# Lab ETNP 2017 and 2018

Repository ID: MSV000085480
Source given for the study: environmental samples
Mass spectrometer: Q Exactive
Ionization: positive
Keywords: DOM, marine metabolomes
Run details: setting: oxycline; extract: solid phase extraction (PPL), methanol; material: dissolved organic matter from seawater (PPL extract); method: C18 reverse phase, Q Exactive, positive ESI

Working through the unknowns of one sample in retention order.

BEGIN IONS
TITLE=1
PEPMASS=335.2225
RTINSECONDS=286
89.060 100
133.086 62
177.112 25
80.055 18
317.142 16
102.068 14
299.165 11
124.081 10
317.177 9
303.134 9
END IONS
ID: Ion C20H31O4+, likely [M+H]+ of C20H30O4; structure open.

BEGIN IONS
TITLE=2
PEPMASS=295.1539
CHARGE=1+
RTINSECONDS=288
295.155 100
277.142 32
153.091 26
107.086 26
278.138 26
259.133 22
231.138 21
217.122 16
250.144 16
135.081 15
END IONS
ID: Mass differences fit 2 H2O to 259.133, CH2O2 + H2O to 231.138. Ion C16H23O5+, likely [M+H]+ of C16H22O5; structure open.

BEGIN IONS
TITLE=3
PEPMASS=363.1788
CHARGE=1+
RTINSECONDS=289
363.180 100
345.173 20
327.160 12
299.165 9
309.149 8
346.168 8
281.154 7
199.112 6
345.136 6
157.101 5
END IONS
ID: Ion C20H27O6+, likely [M+H]+ of C20H26O6; structure open.

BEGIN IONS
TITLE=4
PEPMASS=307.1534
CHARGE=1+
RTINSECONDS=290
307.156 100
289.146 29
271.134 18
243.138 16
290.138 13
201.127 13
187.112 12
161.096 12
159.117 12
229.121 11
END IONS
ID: Mass differences fit 2 H2O to 271.134, CH2O2 + H2O to 243.138, C6H10O4 to 161.096. Low-mass fragments fit 159.117 C12H15+. No confident formula. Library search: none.

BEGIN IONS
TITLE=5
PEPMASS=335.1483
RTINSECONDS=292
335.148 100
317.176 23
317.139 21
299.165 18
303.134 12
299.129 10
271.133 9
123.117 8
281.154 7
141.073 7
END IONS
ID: Mass differences fit 2 H2O to 299.129, CH2O2 + H2O to 271.133. Main product ions: 317.139 C18H21O5+, 299.129 C18H19O4+, 271.133 C17H19O3+, 123.117 C9H15+. Ion C18H23O6+, likely [M+H]+ of C18H22O6; structure open.

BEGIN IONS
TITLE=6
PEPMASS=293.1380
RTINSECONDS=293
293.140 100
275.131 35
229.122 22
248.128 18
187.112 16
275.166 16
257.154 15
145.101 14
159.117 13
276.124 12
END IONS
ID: Mass differences fit CH2O2 + H2O to 229.122. Fragment formulas: 229.122 C15H17O2+, 187.112 C13H15O+. Ion formula C16H21O5+; adduct and structure open.

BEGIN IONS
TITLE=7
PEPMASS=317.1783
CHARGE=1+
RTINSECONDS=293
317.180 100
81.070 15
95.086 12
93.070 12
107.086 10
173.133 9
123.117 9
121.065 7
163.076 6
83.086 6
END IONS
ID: Low-mass fragments fit 95.086 C7H11+, 93.070 C7H9+, 81.070 C6H9+. Tentative formulas, best first: C16H29O4S+, score 0.40. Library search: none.

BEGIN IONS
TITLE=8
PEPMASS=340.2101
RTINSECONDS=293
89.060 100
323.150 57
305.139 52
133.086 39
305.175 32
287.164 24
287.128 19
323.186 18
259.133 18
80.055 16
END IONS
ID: Best ion formula, uncertain: C18H30NO5+. A better scan would help confirm this.

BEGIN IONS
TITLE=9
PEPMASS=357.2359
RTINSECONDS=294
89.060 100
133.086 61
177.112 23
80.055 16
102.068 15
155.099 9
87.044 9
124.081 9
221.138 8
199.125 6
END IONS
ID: Low-mass fragments fit 133.086 C6H13O3+, 89.060 C4H9O2+, 87.044 C4H7O2+. No confident formula. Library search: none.

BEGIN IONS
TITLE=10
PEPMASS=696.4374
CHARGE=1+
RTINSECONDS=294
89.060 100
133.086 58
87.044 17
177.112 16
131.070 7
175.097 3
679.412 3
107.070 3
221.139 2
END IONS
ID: Fragments: 177.112 C8H17O4+, 133.086 C6H13O3+, 89.060 C4H9O2+, 87.044 C4H7O2+. [M+NH4]+ of C30H62O16, probably HO-PEG15-OH, OCCOCCOCCOCCOCCOCCOCCOCCOCCOCCOCCOCCOCCOCCOCCO. Likely class: Organooxygen compounds.
Ranked candidates for C30H62O16 [M+NH4]+: HO-PEG15-OH, OCCOCCOCCOCCOCCOCCOCCOCCOCCOCCOCCOCCOCCOCCOCCO, p=0.89; not listed, p=0.11

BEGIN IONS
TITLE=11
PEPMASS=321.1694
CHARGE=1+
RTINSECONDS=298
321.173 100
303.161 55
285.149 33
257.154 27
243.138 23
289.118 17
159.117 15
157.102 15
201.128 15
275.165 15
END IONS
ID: Mass differences fit 2 H2O to 285.149, CH2O2 to 275.165, CH2O2 + H2O to 257.154, C6H10O5 to 159.117. Low-mass fragments fit 159.117 C12H15+, 157.102 C12H13+. No confident formula. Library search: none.

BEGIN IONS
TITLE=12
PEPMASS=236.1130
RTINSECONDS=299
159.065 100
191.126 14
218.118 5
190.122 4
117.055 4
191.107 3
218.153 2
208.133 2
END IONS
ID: [M+NH4]+ of C9H14O6; probably triacetin, CC(=O)OCC(COC(C)=O)OC(C)=O or a near isomer.
Ranked candidates for C9H14O6 [M+NH4]+: triacetin, CC(=O)OCC(COC(C)=O)OC(C)=O, p=0.40; 1,1-diacetyloxypropan-2-yl acetate, CC(=O)OC(C)C(OC(C)=O)OC(C)=O, p=0.04; not listed, p=0.56

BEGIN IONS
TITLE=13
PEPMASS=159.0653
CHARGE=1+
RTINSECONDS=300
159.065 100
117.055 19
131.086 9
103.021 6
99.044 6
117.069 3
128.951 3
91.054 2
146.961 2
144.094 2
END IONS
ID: Mass differences fit C2H2O to 117.055, C2H4O2 to 99.044. Ion formula C7H11O4+; adduct and structure open. A better scan would help confirm this.

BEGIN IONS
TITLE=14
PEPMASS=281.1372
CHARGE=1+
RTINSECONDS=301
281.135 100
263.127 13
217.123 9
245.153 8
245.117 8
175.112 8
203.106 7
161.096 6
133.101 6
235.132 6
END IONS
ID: Mass differences fit H2O to 263.127, 2 H2O to 245.117, CH2O2 to 235.132. Low-mass fragments fit 133.101 C10H13+. No confident formula. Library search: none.

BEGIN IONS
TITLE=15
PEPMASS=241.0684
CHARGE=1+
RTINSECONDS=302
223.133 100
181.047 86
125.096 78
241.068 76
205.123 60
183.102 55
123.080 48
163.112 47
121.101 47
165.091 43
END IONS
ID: Mass differences fit C2H4O2 to 181.047. Assigned ions: 181.047 C7H10NaO4+, 123.080 C8H11O+. Best ion formula, uncertain: C9H14NaO6+.
Ranked candidates for C9H14O6 [M+Na]+: 3-acetyloxy-2-(acetyloxymethyl)-2-methylpropanoic acid, CC(=O)OCC(C)(COC(C)=O)C(=O)O, p=0.14; triacetin, CC(=O)OCC(COC(C)=O)OC(C)=O, p=0.09; CCOC(=O)C(=O)CC(O)C(=O)OCC (in silico), p=0.03; not listed, p=0.74

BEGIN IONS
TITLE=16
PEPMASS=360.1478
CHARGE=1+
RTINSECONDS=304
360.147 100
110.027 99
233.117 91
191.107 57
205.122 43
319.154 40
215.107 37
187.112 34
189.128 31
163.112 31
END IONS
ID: Fragment formulas: 233.117 C14H17O3+, 191.107 C12H15O2+, 110.027 C2H8NO2S+. Best ion formula, uncertain: C16H26NO6S+.

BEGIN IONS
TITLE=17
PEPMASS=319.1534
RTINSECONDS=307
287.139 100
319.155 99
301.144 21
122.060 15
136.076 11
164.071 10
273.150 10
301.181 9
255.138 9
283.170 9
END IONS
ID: Ion formula C18H23O5+; adduct and structure open. A better scan would help confirm this.

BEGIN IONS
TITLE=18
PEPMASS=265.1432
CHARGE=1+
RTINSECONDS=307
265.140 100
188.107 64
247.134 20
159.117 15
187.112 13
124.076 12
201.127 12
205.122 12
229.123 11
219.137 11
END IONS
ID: Mass differences fit 2 H2O to 229.123, CH2O2 to 219.137, C2H4O2 to 205.122, CH2O2 + H2O to 201.127. Low-mass fragments fit 159.117 C12H15+. No confident formula. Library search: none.

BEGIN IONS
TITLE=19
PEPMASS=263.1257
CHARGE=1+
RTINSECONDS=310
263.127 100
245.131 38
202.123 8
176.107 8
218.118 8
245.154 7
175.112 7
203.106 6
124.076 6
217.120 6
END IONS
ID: Mass differences fit CH2O2 to 217.120, C2H4O2 to 203.106. Low-mass fragments fit 124.076 C7H10NO+. No confident formula. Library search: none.

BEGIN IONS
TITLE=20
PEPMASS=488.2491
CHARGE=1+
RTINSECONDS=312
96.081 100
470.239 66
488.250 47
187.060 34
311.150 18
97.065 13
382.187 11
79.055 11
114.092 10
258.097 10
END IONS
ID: Mass differences fit H2O to 470.239. Assigned ions: 470.239 C23H36NO9+, 96.081 C6H10N+. Ion C23H38NO10+, likely [M+H]+ of C23H37NO10; structure open.

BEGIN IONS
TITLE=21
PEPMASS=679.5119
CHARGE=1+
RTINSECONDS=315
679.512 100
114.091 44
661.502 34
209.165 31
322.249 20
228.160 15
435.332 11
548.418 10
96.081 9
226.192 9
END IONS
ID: Mass differences fit H2O to 661.502. Best ion formula, uncertain: C36H67N6O6+. A better scan would help confirm this.

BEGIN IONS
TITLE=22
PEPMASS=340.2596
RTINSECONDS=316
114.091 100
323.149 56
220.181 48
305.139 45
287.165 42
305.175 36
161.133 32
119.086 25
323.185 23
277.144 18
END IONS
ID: Best ion formula, uncertain: C18H34N3O3+. A better scan would help confirm this.

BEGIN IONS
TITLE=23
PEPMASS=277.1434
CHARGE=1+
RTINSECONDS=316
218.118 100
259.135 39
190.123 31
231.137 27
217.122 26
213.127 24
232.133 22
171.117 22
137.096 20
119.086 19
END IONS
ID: Mass differences fit CH2O2 to 231.137, C2H4O2 to 217.122, CH2O2 + H2O to 213.127. Low-mass fragments fit 171.117 C13H15+, 137.096 C9H13O+, 119.086 C9H11+. No confident formula. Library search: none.

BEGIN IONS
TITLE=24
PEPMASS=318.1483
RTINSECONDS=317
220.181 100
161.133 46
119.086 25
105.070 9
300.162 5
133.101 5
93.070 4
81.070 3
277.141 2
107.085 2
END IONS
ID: Low-mass fragments fit 161.133 C12H17+, 119.086 C9H11+, 105.070 C8H9+. Tentative formulas, best first: C13H24N3O4S+, score 0.31. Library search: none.

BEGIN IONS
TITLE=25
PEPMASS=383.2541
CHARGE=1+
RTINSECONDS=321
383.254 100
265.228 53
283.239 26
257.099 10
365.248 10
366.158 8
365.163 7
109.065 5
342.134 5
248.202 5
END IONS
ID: Peaks explained: 283.239 C16H31N2O2+, 265.228 C16H29N2O+. Ion C20H35N2O5+, likely [M+H]+ of C20H34N2O5; structure open.

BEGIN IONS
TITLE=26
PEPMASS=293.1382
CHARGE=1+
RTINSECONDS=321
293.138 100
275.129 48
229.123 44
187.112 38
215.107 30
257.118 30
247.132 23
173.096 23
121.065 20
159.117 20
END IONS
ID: Mass differences fit H2O to 275.129, 2 H2O to 257.118, CH2O2 to 247.132, CH2O2 + H2O to 229.123. Peaks explained: 229.123 C15H17O2+, 187.112 C13H15O+. Ion formula C16H21O5+; adduct and structure open.

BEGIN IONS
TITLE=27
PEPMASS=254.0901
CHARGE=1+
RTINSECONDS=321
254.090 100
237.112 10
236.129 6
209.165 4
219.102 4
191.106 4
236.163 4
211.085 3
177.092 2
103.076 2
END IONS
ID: Mass differences fit HNCO to 211.085. Assigned ions: 211.085 C11H12N2NaO+, 177.092 C11H13O2+. Best ion formula, uncertain: C12H13N3NaO2+.

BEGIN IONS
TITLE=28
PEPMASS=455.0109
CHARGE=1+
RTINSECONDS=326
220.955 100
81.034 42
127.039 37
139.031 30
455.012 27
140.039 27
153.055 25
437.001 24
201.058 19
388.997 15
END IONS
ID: Mass differences fit H2O to 437.001. Low-mass fragments fit 153.055 C8H9O3+, 127.039 C6H7O3+, 81.034 C5H5O+. No confident formula. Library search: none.

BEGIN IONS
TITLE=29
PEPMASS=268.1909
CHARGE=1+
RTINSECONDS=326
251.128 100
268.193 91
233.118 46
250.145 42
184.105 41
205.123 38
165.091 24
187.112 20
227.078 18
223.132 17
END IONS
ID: No confident formula. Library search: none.

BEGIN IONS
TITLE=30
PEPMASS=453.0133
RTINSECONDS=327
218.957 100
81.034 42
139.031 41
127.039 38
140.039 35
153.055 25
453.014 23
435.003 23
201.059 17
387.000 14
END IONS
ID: Mass differences fit H2O to 435.003. Low-mass fragments fit 153.055 C8H9O3+, 127.039 C6H7O3+, 81.034 C5H5O+. No confident formula. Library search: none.
